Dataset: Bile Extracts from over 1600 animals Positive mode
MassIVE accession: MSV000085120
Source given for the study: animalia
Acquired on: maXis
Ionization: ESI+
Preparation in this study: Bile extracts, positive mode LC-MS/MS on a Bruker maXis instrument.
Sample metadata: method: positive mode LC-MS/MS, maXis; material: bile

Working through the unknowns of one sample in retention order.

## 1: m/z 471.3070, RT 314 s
* 107.0876 (4)
* 145.1008 (5) <C11H13+>
* 146.1086 (4)
* 147.1287 (3)
* 159.1152 (4)
* 161.1329 (3) <C12H17+>
* 173.1334 (3) <C13H17+>
* 185.1314 (3)
* 211.1230 (3)
* 211.1481 (10) <C16H19+>
* 253.1935 (7)
* 254.1979 (5)
* 255.2088 (4)
* 256.2149 (3)
* 269.1890 (6)
* 284.2457 (4)
* 377.2856 (3) <C27H37O+>
* 395.2842 (4)
* 396.2991 (6)
* 453.3020 (5)
* 469.2992 (11)
* 471.3073 (100) <C27H44NaO5+ precursor>
Identity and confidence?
The ion is C27H44NaO5+. This ion alone may not settle the call. Estimated probability 0.97.

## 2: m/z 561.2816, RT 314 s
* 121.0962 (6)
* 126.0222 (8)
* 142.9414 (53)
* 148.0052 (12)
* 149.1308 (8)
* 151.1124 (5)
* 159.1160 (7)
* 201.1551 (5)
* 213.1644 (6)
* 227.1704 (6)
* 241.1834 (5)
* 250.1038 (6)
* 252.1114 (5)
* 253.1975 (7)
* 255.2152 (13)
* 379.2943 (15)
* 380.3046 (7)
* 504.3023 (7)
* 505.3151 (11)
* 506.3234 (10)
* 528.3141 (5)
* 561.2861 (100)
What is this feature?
Low-mass fragments fit 121.0962 C4H13N2O2+.

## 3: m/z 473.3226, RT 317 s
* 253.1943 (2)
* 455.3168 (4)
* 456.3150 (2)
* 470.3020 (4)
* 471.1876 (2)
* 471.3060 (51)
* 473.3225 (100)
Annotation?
Best ion formula, uncertain: C27H46NaO5+.

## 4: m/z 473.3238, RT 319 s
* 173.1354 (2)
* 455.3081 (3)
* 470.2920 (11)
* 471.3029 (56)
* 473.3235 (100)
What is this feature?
Best ion formula, uncertain: C27H46NaO5+. A better scan would help confirm this.

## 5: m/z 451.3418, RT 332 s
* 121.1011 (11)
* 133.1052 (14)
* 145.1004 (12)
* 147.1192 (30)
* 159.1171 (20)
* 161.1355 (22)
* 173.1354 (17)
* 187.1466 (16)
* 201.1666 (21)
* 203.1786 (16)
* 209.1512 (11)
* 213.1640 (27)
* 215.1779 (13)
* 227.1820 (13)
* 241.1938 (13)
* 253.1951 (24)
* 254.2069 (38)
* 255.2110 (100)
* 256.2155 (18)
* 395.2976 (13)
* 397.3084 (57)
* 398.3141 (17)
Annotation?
The ion is C27H47O5+. A better scan would help confirm this.

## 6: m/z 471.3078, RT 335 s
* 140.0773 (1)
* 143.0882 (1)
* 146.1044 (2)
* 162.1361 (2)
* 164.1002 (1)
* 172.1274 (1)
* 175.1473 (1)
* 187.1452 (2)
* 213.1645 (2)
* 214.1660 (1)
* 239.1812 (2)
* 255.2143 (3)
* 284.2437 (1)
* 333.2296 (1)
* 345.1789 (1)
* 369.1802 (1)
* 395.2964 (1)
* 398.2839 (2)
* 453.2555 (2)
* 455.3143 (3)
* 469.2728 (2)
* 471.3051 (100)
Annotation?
The ion is C27H44NaO5+. A better scan would help confirm this.

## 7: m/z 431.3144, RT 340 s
* 135.1191 (12)
* 143.0867 (14) <C11H11+>
* 145.1027 (24)
* 159.1155 (19) <C12H15+>
* 171.1193 (14)
* 173.1357 (17)
* 185.1352 (12)
* 197.1334 (14) <C15H17+>
* 199.1509 (14)
* 201.1640 (17) <C15H21+>
* 211.1500 (31)
* 213.1641 (22) <C16H21+>
* 225.1664 (17)
* 227.1806 (14) <C17H23+>
* 253.1963 (63) <C19H25+>
* 255.2094 (20) <C19H27+>
* 271.2061 (13) <C19H27O+>
* 287.1985 (11) <C19H27O2+>
* 395.2941 (100) <C27H39O2+>
* 396.2943 (28)
* 397.3094 (13)
* 413.3058 (13) <C27H41O3+>
Annotation?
C27H43O4+; most likely C27H46O6 as [M+H-2H2O]+. No structure assigned. Estimated probability 0.81.

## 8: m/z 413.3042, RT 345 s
* 109.1021 (28) <C8H13+>
* 145.1019 (75) <C11H13+>
* 147.1208 (69)
* 159.1180 (84) <C12H15+>
* 161.1353 (43)
* 171.1166 (44) <C13H15+>
* 173.1301 (38)
* 185.1337 (46) <C14H17+>
* 199.1484 (34) <C15H19+>
* 201.1654 (51) <C15H21+>
* 213.1661 (66)
* 227.1785 (40) <C17H23+>
* 239.1798 (29) <C18H23+>
* 241.1992 (31)
* 253.1938 (69) <C19H25+>
* 254.2028 (52)
* 255.2082 (95) <C19H27+>
* 256.2163 (29)
* 289.2162 (41) <C19H29O2+>
* 395.2893 (100)
* 396.2908 (32)
* 397.3077 (95)
What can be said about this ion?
C27H41O3+; most likely C27H44O5 as [M+H-2H2O]+. No structure assigned. Estimated probability 0.72.

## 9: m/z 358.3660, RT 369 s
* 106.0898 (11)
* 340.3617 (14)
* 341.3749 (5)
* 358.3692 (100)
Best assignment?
Best ion formula, uncertain: C22H48NO2+.

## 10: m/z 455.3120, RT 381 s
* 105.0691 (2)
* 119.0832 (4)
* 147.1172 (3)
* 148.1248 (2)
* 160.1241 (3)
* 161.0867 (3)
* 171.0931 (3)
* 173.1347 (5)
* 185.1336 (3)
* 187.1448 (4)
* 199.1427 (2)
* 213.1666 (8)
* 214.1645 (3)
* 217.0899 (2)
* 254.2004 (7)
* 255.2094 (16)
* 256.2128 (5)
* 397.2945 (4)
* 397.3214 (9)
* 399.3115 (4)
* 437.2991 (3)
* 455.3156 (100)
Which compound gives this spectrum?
The ion is C29H43O4+. A better scan would help confirm this.

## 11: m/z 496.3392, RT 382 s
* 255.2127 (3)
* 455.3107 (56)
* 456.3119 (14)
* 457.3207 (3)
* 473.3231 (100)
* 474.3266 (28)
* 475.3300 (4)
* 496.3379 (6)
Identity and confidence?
The ion is C24H51NO7P+. A better scan would help confirm this. Much of the strong signal is not assigned to this ion.

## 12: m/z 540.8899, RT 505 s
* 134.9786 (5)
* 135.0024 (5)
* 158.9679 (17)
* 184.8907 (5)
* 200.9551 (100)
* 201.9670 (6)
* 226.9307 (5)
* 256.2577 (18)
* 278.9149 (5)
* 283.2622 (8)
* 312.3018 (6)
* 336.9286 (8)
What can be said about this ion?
Reads as inorganic or metal-containing ion. Estimated probability 0.80.

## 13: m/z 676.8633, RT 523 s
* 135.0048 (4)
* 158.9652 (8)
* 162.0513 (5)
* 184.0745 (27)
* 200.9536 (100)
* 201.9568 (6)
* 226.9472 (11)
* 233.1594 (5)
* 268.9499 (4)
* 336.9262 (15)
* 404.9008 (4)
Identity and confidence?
Reads as inorganic or metal-containing ion. Estimated probability 0.80.

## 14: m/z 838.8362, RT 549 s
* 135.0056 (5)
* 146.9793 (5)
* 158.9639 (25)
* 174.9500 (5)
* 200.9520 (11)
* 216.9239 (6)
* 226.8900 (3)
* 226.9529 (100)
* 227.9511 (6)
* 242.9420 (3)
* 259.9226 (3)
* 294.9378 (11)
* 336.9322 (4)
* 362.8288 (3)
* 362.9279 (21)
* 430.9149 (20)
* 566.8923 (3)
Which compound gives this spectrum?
Likely salt cluster ion: C12H8O20F6Na11+. Estimated probability 0.89.

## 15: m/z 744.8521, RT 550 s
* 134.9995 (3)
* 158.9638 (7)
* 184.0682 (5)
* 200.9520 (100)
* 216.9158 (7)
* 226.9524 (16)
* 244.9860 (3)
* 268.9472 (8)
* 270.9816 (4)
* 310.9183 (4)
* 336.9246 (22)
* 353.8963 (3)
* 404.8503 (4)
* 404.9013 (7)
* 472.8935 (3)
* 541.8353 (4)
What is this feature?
Likely salt cluster ion: C8H13O22PNa11+. Estimated probability 0.62.
